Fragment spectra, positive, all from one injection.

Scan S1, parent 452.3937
57.0695 (9, C4H9+), 71.0851 (19, C5H11+), 85.1007 (21, C6H13+), 89.0592 (100), 97.1005 (4, C7H13+), 107.0696 (11, C4H11O3+), 130.0855 (12), 133.0853 (93), 151.0958 (12, C6H15O4+), 177.1115 (18), 195.1219 (8, C8H19O5+), 239.1481 (27, C10H23O6+), 367.1871 (13), 435.3664 (5, C24H51O6+ loss of NH3)
-> Tentatively CCCCCCCCCCCCCCOCCOCCOCCOCCOCCO or a related isomer (C24H50O6, [M+NH4]+). Likely class: Organooxygen compounds. RT 766 s.
Candidates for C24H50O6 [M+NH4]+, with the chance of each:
  42% CCCCCCCCCCCCCCOCCOCCOCCOCCOCCO
  58% other

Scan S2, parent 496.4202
57.0695 (7, C4H9+), 71.0851 (18, C5H11+), 85.1006 (17, C6H13+), 89.0592 (100), 97.1005 (5, C7H13+), 107.0696 (10, C4H11O3+), 130.0855 (9), 133.0853 (85), 177.1115 (23), 195.1223 (5, C8H19O5+), 239.1477 (5, C10H23O6+), 283.1738 (13, C12H27O7+)
-> Tentatively 3,6,9,12,15,18-Hexaoxadotriacontan-1-ol, CCCCCCCCCCCCCCOCCOCCOCCOCCOCCOCCO or a related isomer (C26H54O7, [M+NH4]+). Likely class: Organooxygen compounds. RT 770 s.
Candidates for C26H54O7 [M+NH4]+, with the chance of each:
  40% 3,6,9,12,15,18-Hexaoxadotriacontan-1-ol, CCCCCCCCCCCCCCOCCOCCOCCOCCOCCOCCO
  60% other

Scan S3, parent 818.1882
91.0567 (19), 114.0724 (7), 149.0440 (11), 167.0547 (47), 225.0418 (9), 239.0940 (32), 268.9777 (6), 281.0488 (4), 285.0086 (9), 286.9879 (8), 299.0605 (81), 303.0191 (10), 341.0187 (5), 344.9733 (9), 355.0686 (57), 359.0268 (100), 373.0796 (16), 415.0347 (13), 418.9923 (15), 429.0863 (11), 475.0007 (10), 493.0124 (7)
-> Likely siloxane background ion. RT 801 s.

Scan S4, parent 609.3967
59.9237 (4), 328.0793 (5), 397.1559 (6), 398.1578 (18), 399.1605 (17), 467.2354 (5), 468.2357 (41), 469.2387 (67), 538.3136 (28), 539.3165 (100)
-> Tentative composition C38H56O4P+. The selected precursor is its M+2 isotope peak. RT 817 s.

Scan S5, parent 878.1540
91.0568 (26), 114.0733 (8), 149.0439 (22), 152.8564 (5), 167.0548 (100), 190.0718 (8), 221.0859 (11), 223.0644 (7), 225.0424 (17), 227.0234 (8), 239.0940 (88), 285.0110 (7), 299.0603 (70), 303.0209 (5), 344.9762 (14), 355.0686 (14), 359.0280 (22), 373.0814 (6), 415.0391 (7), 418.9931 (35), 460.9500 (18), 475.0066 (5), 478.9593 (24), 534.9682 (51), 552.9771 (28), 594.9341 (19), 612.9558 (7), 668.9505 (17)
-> Likely siloxane background ion. RT 822 s.

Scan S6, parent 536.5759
281.2942 (4), 282.2782 (14, C18H36NO+), 299.3046 (5), 536.5745 (100, C36H74NO+ (precursor))
-> Tentative composition C36H74NO+. RT 835 s.
Candidates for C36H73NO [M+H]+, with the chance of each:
  16% N-hexadecylicosanamide, CCCCCCCCCCCCCCCCCCCC(=O)NCCCCCCCCCCCCCCCC
  4% N-octadecyloctadecanamide, CCCCCCCCCCCCCCCCCCNC(=O)CCCCCCCCCCCCCCCCC
  3% N-octadecyloctadecan-1-imine oxide, CCCCCCCCCCCCCCCCCC=[N+]([O-])CCCCCCCCCCCCCCCCCC
  77% other

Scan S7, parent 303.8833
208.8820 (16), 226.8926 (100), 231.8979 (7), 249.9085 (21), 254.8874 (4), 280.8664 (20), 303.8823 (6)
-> Likely inorganic or metal-containing ion. RT 852 s.

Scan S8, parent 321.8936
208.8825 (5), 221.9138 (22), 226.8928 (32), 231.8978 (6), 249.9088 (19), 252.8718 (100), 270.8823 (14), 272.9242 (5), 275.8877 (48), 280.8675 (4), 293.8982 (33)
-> Likely inorganic or metal-containing ion. RT 854 s.

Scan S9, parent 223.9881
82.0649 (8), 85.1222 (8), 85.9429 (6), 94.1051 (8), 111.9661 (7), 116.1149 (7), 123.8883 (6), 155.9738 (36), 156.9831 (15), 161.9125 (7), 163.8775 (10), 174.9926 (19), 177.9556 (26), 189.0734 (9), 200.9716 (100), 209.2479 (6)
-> Likely inorganic or metal-containing ion. RT 893 s.

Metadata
MS platform: LTQ Orbitrap Elite
Run type: blank
Method: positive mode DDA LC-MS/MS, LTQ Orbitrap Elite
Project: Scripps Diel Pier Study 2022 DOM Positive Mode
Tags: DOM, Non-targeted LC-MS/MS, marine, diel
